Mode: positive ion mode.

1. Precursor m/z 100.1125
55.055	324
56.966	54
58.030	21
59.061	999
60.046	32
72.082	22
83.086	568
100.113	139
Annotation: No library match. No formula scored well. Fragments with one fitting formula: 83.086 C6H11+, 55.055 C4H7+. It comes off at 14.7 min.

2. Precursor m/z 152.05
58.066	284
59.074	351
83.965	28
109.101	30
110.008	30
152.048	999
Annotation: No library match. No formula scored well. Fragments with one fitting formula: 58.066 C3H8N+. It comes off at 14.6 min.

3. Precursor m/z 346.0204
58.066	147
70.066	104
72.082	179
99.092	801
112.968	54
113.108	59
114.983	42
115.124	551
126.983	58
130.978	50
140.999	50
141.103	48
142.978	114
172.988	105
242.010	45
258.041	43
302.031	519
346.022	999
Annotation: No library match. No formula scored well. Fragments with one fitting formula: 141.103 C7H13N2O+, 115.124 C6H15N2+, 113.108 C6H13N2+, 99.092 C5H11N2+, 72.082 C4H10N+, 70.066 C4H8N+, 58.066 C3H8N+. It comes off at 14.5 min.

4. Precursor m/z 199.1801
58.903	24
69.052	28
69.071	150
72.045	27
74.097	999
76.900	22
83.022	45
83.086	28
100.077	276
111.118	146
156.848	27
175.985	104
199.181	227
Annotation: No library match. No formula scored well. Fragments with one fitting formula: 111.118 C8H15+, 100.077 C5H10NO+, 74.097 C4H12N+, 69.071 C5H9+. It comes off at 14.5 min.

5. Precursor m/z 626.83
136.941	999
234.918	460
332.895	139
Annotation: Reads as inorganic or metal-containing ion. It comes off at 14.8 min.

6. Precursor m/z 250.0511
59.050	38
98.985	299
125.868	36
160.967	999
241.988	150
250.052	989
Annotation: Reads as inorganic or metal-containing ion. It comes off at 14.7 min.

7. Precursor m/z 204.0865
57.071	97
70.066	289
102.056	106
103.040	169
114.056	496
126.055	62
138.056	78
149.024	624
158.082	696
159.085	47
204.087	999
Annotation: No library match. No formula scored well. Fragments with one fitting formula: 114.056 C5H8NO2+, 103.040 C4H7O3+, 102.056 C4H8NO2+, 70.066 C4H8N+, 57.071 C4H9+. Often a marker: 70.066 (proline immonium); isomers are possible. It comes off at 14.5 min.

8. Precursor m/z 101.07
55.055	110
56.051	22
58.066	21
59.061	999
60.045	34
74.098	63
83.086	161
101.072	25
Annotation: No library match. No formula scored well. Fragments with one fitting formula: 59.061 C2H7N2+. It comes off at 14.6 min.

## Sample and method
Species: Bradyrhizobium
MS platform: Q Exactive
Preparation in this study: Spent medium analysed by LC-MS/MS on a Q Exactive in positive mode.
Strain: URHA0013
Method: Q Exactive, positive mode, LC-MS/MS
Material: spent medium
Treatment: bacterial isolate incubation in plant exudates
Study: Avena isolates exudates uptake
Keywords: Avena, isolates, exudates, uptake
Repository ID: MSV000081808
